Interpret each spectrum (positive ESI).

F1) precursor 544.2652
strong (>30%): 208.000 [C3H8NNaO6P+] 337.276 [C21H37O3+]
medium (5-30%): 120.967 195.002 338.273 473.197
weak (<5%): 97.104 135.079 161.138 209.000 [C9H6O4P+] 340.185 347.153 457.220 493.993
Call: Likely the lipid LPS 18:2 (C24H44NO9P, [M+Na]+). It comes off at 335 s.

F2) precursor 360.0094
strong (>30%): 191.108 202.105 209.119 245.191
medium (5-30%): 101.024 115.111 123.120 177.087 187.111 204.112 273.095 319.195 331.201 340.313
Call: Fragments with one fitting formula: 101.024 C4H5O3+. It comes off at 337 s.

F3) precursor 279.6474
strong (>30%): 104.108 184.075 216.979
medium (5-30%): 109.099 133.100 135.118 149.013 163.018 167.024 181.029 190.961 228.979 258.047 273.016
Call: No annotation. It comes off at 350 s.

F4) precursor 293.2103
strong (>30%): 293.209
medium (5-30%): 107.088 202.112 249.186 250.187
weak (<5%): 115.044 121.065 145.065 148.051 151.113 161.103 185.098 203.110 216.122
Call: Fragments with one fitting formula: 151.113 C10H15O+. Formula candidates: C18H29O3+, score 0.45. It comes off at 351 s.

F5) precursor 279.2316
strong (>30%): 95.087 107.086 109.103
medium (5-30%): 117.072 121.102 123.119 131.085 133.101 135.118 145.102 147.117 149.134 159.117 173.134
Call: Ion formula C18H31O2+; adduct and structure open. A better scan would help confirm this. Some main peaks are unassigned, so the spectrum may be mixed. It comes off at 357 s.

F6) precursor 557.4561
strong (>30%): 557.455 [precursor]
medium (5-30%): 105.071 [C8H9+] 109.102 [C8H13+] 119.085 [C9H11+] 133.103 175.149 [C13H19+] 189.165 [C14H21+] 215.180 [C16H23+] 277.214 279.230 317.247 [C21H33O2+] 331.261 375.323 445.331 [C28H45O4+ (C8H16 lost)]
Call: Tentative composition C36H61O4+. It comes off at 358 s.

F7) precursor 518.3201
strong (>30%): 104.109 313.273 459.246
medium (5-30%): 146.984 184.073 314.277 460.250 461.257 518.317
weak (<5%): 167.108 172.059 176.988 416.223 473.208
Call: Ion formula C24H50NNaO7P+; adduct and structure open. A better scan would help confirm this. It comes off at 362 s.

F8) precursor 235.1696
strong (>30%): 179.107 [C11H15O2+ (C4H8 lost)] 235.169 [precursor]
medium (5-30%): 163.073 180.110
weak (<5%): 123.046 219.136
Call: Tentatively 3,5-Ditert-butyl-4-hydroxybenzaldehyde, CC(C)(C)c1cc(C=O)cc(C(C)(C)C)c1O (C15H22O2, [M+H]+). A better scan would help confirm this. It comes off at 363 s.
Structure candidates for C15H22O2 [M+H]+, most likely first: 3,5-Ditert-butyl-4-hydroxybenzaldehyde, CC(C)(C)c1cc(C=O)cc(C(C)(C)C)c1O, p=68%; 3,5-Di-tert-butylsalicylaldehyde, CC(C)(C)c1cc(C=O)c(O)c(C(C)(C)C)c1, p=14%; 3,5-Di-tert-butylbenzoic acid, CC(C)(C)c1cc(C(=O)O)cc(C(C)(C)C)c1, p=4%; something else, p=14%

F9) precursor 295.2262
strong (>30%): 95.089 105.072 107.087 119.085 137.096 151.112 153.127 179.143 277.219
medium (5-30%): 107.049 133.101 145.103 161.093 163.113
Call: Likely formula C18H30O3 ([M+H]+, ion C18H31O3+). It comes off at 372 s.

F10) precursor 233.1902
strong (>30%): 107.050 [C7H7O+ (C9H18 lost)]
medium (5-30%): 108.055 121.065 [C8H9O+ (C8H16 lost)] 135.081 [C9H11O+ (C7H14 lost)] 163.116
weak (<5%): 103.059 105.069 106.067 119.059 149.097
Call: Tentative composition C16H25O+. This spectrum alone may not be enough to confirm it. It comes off at 378 s.

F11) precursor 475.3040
strong (>30%): 179.107 [C11H15O2+]
medium (5-30%): 125.134 [C9H17+] 137.063 161.096 [C11H13O+] 177.089 180.109 189.091 [C12H13O2+] 201.125 215.142 216.146 233.153 243.139 [C16H19O2+] 285.226 303.232 [C20H31O2+ (C8H12O4 lost)]
Call: Tentative composition C28H43O6+. A better scan would help confirm this. It comes off at 381 s.

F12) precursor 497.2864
strong (>30%): 371.218 [C21H32NaO4+ (C7H10O2 lost)] 497.286 [precursor]
medium (5-30%): 229.085 325.212 353.206 372.222
weak (<5%): 230.092 326.215 354.211 373.231
Call: Tentative composition C28H42NaO6+. Another ion of the same compound would help confirm this. It comes off at 381 s.

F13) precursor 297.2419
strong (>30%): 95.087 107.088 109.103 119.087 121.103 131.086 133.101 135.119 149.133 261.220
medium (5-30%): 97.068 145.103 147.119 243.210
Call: Ion formula C18H33O3+; adduct and structure open. A better scan would help confirm this. Some main peaks are unassigned, so the spectrum may be mixed. It comes off at 390 s.

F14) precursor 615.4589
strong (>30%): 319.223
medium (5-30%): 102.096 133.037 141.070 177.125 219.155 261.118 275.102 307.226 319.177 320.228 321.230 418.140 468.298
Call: Tentative composition C36H64NaO6+. A better scan would help confirm this. It comes off at 392 s.

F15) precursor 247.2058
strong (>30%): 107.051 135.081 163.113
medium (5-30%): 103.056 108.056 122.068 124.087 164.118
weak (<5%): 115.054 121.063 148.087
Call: Fragments with one fitting formula: 135.081 C9H11O+. It comes off at 398 s.

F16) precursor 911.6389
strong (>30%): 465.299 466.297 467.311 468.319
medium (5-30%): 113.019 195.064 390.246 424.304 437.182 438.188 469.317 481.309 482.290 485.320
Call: Tentative composition C56H88NaO8+. It comes off at 409 s.

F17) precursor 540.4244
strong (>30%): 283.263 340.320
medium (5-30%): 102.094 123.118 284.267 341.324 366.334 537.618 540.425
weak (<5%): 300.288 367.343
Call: Tentative composition C31H58NO6+. A better scan would help confirm this. It comes off at 410 s.

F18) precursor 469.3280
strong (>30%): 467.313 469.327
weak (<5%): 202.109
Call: Tentative composition C28H46NaO4+. It comes off at 412 s.

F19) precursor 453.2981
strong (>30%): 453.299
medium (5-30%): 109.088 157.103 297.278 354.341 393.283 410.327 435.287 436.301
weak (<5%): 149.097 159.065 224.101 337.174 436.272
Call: Ion formula C27H42NaO4+; adduct and structure open. Another ion of the same compound would help confirm this. It comes off at 414 s.

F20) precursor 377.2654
strong (>30%): 157.102 [C12H13+] 159.117 [C12H15+]
medium (5-30%): 142.078 [C11H10+•] 149.134 155.085 [C12H11+] 158.101 183.115 197.132 202.109 235.145 249.163 311.293 368.352 377.263 [precursor]
Call: Likely the lipid MG 18:2 (C21H38O4, [M+Na]+). Another ion of the same compound would help confirm this. It comes off at 416 s.

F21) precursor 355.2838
strong (>30%): 95.087 109.103 [C8H13+] 121.101 [C9H13+] 123.118 [C9H15+] 133.101 [C10H13+] 175.148 [C13H19+ (C8H20O4 lost)] 245.226 [C18H29+ (C3H10O4 lost)] 263.236
medium (5-30%): 105.073 107.088 119.086 [C9H11+] 135.118 [C10H15+] 147.119 161.134 [C12H17+ (C9H22O4 lost)]
Call: Ion formula C21H39O4+; adduct and structure open. It comes off at 416 s.

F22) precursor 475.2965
strong (>30%): 251.047 [C12H12O4P+] 307.108 [C16H20O4P+ (C12H24 lost)] 363.171
medium (5-30%): 252.050 308.113 364.176
weak (<5%): 419.232
Call: Likely formula C28H43O4P ([M+H]+, ion C28H44O4P+). It comes off at 419 s.
Structure candidates for C28H43O4P [M+H]+, most likely first: bis(2,4-ditert-butylphenyl) hydrogen phosphate, CC(C)(C)c1ccc(OP(=O)(O)Oc2ccc(C(C)(C)C)cc2C(C)(C)C)c(C(C)(C)C)c1, p=30%; bis(2,6-ditert-butylphenyl) hydrogen phosphate, CC(C)(C)c1cccc(C(C)(C)C)c1OP(=O)(O)Oc1c(C(C)(C)C)cccc1C(C)(C)C, p=7%; CC(C)(C)CC(C)(C)c1ccc(OP(=O)(O)Oc2ccc(C(C)(C)CC(C)(C)C)cc2)cc1, p=4%; bis(3,5-ditert-butylphenyl) hydrogen phosphate, CC(C)(C)c1cc(OP(=O)(O)Oc2cc(C(C)(C)C)cc(C(C)(C)C)c2)cc(C(C)(C)C)c1, p=3%; something else, p=56%

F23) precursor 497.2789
strong (>30%): 441.216 [C20H33N4O5S+ (C4H8 lost)] 497.279 [precursor]
medium (5-30%): 442.217
weak (<5%): 235.053 261.111 309.118 [C16H21O4S+ (C8H20N4O lost)] 385.157 [C16H25N4O5S+ (C8H16 lost)] 386.150 386.172 441.149 443.226 494.560 495.563
Call: Tentatively Cc1c(C)c(S(=O)(=O)NC(N)=NCCCC(N)C(=O)OC(C)(C)C)c(C)c2c1OC(C)(C)CC2 (C24H40N4O5S, [M+H]+). A better scan would help confirm this. It comes off at 422 s.
Structure candidates for C24H40N4O5S [M+H]+, most likely first: Cc1c(C)c(S(=O)(=O)NC(N)=NCCCC(N)C(=O)OC(C)(C)C)c(C)c2c1OC(C)(C)CC2, p=54%; something else, p=46%

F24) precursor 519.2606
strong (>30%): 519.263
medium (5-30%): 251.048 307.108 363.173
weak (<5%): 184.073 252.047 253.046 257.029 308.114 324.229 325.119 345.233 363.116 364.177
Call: Tentative composition C24H40N4NaO5S+. Another ion of the same compound would help confirm this. It comes off at 422 s.

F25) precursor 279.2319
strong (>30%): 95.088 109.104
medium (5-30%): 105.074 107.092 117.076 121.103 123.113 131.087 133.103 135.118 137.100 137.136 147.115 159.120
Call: Ion formula C18H31O2+; adduct and structure open. A better scan would help confirm this. Some main peaks are unassigned, so the spectrum may be mixed. It comes off at 424 s.

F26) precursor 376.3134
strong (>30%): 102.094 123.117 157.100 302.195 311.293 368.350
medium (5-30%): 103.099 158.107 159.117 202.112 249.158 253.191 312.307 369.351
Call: Fragments with one fitting formula: 159.117 C12H15+, 123.117 C9H15+. It comes off at 428 s.

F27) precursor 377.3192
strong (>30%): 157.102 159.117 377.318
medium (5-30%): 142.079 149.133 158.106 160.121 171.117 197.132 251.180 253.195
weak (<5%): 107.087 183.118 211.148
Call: Formula candidates: C28H41+, score 0.71. If C28H41+: fragments: 253.195 C19H25+, 251.180 C19H23+, 197.132 C15H17+, 171.117 C13H15+, 159.117 C12H15+, 157.102 C12H13+, 149.133 C11H17+. It comes off at 430 s.

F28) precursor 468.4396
strong (>30%): 311.294 [C20H39O2+ (C9H19NO lost)] 368.352 [C23H46NO2+ (C6H12O lost)] 468.441 [precursor]
medium (5-30%): 102.093 312.296 328.320 369.355
Call: [M+H]+ of C29H57NO3; a weak lead is CCCCCCCCCCCCCCCCCC(=O)OCCN1C(C)(C)CC(O)CC1(C)C or something close to it. It comes off at 436 s.
Structure candidates for C29H57NO3 [M+H]+, most likely first: CCCCCCCCCCCCCCCCCC(=O)OCCN1C(C)(C)CC(O)CC1(C)C, p=63%; something else, p=37%

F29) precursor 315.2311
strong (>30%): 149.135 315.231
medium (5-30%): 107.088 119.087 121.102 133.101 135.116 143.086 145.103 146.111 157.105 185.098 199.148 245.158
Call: Ion formula C21H31O2+; adduct and structure open. It comes off at 438 s.

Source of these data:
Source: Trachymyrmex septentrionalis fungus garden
MS platform: maXis
Run details: material: fungus garden; method: C18 reversed phase, ESI positive, maXis Q-TOF; extract: dichloromethane:methanol 2:1
Project: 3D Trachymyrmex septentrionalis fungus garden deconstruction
